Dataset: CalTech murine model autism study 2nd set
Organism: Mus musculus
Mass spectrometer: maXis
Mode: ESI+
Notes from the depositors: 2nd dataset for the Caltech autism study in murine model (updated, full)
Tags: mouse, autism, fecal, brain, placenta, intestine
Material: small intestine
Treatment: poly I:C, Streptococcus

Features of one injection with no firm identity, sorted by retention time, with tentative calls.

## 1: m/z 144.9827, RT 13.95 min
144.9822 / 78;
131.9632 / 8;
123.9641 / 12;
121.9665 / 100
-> Likely inorganic or metal-containing ion.

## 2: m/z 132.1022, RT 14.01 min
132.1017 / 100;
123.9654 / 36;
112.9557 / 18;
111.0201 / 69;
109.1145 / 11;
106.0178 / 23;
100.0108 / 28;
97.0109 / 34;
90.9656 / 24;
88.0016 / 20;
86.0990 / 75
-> Composition C6H14NO2+; not identified further. Much of the strong signal is not assigned to this ion.

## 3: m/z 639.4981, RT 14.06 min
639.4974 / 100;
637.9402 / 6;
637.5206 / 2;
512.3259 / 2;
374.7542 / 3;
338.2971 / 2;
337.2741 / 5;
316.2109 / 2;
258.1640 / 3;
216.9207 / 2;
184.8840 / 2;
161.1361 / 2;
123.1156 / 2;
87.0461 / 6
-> Tentative composition C41H67O5+.
